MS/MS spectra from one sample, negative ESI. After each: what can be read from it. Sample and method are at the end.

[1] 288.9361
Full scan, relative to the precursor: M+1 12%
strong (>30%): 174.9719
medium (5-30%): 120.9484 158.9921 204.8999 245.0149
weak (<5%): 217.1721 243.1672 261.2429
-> Reads as inorganic or metal-containing ion. This scan alone may not settle the call. tR 10.5 min. CE 35.

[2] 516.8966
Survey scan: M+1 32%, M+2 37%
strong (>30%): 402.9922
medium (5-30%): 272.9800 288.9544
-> Reads as inorganic or metal-containing ion. This scan alone may not settle the call. tR 10.2 min. CE 35.

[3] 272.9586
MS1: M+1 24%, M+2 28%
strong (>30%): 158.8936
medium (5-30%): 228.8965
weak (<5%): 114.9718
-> Reads as inorganic or metal-containing ion. This scan alone may not settle the call. tR 10.3 min. CE 35.

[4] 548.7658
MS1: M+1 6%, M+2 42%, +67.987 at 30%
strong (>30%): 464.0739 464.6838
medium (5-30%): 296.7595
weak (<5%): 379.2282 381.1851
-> Reads as inorganic or metal-containing ion. tR 10.7 min. CE 35.

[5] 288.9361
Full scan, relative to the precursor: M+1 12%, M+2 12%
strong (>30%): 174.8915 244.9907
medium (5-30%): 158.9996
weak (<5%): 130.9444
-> Reads as inorganic or metal-containing ion. This scan alone may not settle the call. tR 10.5 min. CE 35.

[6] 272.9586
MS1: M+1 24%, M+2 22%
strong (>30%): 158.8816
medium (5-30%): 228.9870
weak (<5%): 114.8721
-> Reads as inorganic or metal-containing ion. tR 10.2 min. CE 35.

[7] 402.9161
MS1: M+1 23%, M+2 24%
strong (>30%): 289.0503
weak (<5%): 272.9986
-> Reads as inorganic or metal-containing ion. This scan alone may not settle the call. tR 10.3 min. CE 35.

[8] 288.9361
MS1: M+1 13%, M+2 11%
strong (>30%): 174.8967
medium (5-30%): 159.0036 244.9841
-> Reads as inorganic or metal-containing ion. tR 10.3 min. CE 35.

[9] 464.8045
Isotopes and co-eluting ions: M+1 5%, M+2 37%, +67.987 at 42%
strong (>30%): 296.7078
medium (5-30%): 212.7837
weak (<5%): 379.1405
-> Reads as inorganic or metal-containing ion. tR 10.6 min. CE 35.

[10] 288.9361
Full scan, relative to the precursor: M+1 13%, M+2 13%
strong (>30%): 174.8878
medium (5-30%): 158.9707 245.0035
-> Reads as inorganic or metal-containing ion. tR 10.3 min. CE 35.

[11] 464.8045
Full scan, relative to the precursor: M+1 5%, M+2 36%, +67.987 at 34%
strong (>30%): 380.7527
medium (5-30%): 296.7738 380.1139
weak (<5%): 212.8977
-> Reads as inorganic or metal-containing ion. tR 10.7 min. CE 35.

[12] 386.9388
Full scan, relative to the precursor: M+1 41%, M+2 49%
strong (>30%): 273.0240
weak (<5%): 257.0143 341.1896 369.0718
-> Reads as inorganic or metal-containing ion. This scan alone may not settle the call. tR 10.4 min. CE 35.

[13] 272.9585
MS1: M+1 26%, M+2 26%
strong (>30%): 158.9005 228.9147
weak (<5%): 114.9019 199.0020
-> Reads as inorganic or metal-containing ion. This scan alone may not settle the call. tR 10.5 min. CE 35.

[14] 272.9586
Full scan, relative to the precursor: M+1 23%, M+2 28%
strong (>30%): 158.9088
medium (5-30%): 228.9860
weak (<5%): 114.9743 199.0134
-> Reads as inorganic or metal-containing ion. This scan alone may not settle the call. tR 10.4 min. CE 35.

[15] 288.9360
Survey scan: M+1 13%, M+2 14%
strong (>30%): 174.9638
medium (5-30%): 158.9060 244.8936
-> Reads as inorganic or metal-containing ion. tR 10.4 min. CE 35.

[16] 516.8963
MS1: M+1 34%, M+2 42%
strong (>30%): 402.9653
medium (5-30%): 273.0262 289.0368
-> Reads as inorganic or metal-containing ion. tR 10.3 min. CE 35.

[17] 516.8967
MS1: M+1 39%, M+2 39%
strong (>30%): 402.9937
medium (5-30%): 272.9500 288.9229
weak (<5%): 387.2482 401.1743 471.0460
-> Reads as inorganic or metal-containing ion. This scan alone may not settle the call. tR 10.4 min. CE 35.

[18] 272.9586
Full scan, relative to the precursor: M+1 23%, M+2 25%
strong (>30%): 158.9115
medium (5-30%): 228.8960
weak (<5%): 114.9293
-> Reads as inorganic or metal-containing ion. This scan alone may not settle the call. tR 10.3 min. CE 35.

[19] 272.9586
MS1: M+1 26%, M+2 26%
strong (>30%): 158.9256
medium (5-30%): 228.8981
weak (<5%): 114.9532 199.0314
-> Reads as inorganic or metal-containing ion. tR 10.2 min. CE 35.

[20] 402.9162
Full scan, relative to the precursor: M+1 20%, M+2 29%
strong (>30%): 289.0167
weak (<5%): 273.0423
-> Reads as inorganic or metal-containing ion. This scan alone may not settle the call. tR 10.4 min. CE 35.

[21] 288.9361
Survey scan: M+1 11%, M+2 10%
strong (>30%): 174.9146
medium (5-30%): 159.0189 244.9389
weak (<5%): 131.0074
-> Reads as inorganic or metal-containing ion. tR 10.2 min. CE 35.

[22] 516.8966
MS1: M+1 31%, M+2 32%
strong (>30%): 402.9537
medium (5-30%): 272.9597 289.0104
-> Reads as inorganic or metal-containing ion. This scan alone may not settle the call. tR 10.3 min. CE 35.

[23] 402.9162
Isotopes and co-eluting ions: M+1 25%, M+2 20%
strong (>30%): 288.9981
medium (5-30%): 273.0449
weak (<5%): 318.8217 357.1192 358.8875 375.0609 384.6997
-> Reads as inorganic or metal-containing ion. This scan alone may not settle the call. tR 10.5 min. CE 35.

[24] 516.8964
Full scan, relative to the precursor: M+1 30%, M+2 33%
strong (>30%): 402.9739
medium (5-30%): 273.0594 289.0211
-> Reads as inorganic or metal-containing ion. This scan alone may not settle the call. tR 10.3 min. CE 35.

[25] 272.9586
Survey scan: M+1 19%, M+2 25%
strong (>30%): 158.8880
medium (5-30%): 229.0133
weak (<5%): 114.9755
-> Reads as inorganic or metal-containing ion. tR 10.4 min. CE 35.

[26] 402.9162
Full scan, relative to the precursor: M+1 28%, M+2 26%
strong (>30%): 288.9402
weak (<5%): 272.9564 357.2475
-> Reads as inorganic or metal-containing ion. This scan alone may not settle the call. tR 10.4 min. CE 35.

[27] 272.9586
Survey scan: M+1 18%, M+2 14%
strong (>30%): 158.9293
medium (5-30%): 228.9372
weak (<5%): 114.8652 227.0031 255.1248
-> Reads as inorganic or metal-containing ion. tR 10.5 min. CE 35.

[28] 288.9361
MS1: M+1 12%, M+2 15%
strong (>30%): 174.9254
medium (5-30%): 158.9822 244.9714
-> Reads as inorganic or metal-containing ion. tR 10.3 min. CE 35.

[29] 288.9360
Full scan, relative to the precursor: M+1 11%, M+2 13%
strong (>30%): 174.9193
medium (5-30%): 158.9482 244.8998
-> Reads as inorganic or metal-containing ion. This scan alone may not settle the call. tR 10.4 min. CE 35.

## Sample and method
Listed for the study as a whole: Petroselinum crispum, blank sample
MS platform: LTQ-FT (Thermo Fisher Scientific)
Sample metadata: cultivar: Paramount; organism: Petroselinum crispum; treatment: cultivation shelf grown; tissue: shoot
Project: LC-MS analysis of parsley
Accession: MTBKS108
